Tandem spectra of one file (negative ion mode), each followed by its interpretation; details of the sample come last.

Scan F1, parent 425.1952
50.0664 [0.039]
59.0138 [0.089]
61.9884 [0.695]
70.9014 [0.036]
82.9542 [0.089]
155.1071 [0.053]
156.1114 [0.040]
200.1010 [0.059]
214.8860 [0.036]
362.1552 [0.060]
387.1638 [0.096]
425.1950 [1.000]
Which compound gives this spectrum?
Small ions: 155.1071 C9H15O2-, 59.0138 C2H3O2-. Collision energy 27.5.

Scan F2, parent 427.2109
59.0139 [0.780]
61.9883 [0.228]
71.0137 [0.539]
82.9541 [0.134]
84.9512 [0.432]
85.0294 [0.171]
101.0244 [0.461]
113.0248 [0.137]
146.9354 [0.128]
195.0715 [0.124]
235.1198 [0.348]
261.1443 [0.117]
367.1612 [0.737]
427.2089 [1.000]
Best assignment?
Small ions: 113.0248 C5H5O3-, 101.0244 C4H5O3-, 85.0294 C4H5O2-, 71.0137 C3H3O2-, 59.0139 C2H3O2-. Collision energy 27.5.

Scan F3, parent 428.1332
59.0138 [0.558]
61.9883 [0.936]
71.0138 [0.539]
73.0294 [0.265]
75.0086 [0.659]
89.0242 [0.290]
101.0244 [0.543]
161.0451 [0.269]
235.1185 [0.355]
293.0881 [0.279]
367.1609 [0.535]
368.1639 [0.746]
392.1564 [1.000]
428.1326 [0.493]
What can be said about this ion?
Mass differences fit HCl to 392.1564. Small ions: 101.0244 C4H5O3-, 89.0242 C3H5O3-, 75.0086 C2H3O3-, 73.0294 C3H5O2-, 71.0138 C3H3O2-, 59.0138 C2H3O2-. Collision energy 27.5.

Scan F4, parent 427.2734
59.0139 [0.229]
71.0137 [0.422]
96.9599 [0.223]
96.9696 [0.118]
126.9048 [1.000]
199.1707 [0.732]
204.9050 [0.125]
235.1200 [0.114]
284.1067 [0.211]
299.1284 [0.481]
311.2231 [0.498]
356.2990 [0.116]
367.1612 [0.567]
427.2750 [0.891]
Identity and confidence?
Small ions: 71.0137 C3H3O2-, 59.0139 C2H3O2-. Collision energy 27.5.

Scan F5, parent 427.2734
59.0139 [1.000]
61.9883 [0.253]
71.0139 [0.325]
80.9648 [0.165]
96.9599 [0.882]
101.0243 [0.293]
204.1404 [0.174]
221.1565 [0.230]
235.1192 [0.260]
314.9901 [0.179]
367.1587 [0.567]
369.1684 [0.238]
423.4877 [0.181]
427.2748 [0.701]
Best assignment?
Small ions: 101.0243 C4H5O3-, 71.0139 C3H3O2-, 59.0139 C2H3O2-. Collision energy 27.5.

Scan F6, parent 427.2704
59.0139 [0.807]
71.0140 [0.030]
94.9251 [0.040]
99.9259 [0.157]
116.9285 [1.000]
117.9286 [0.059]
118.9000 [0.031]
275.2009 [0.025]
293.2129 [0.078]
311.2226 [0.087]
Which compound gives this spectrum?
Best ion formula, uncertain: C23H39O7-. Some main peaks are unassigned, so the spectrum may be mixed. Collision energy 27.5.

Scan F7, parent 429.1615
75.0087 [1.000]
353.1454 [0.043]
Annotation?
Candidate ion formulas, none certain: C16H29O13- 0.87. The first would be C15H28O11 as [M+HCOO]-. If C16H29O13-: peaks explained: 353.1454 C14H25O10-, 75.0087 C2H3O3-. Collision energy 27.5.

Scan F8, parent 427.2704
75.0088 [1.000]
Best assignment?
Ion C23H39O7-, likely [M-H]- of C23H40O7; structure open. Likely class: Prenol lipids. Collision energy 27.5.
Annotated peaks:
  75.0088 C2H3O3-

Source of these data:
Source given for the study: Manihot esculenta
Instrument: Q Exactive
Project: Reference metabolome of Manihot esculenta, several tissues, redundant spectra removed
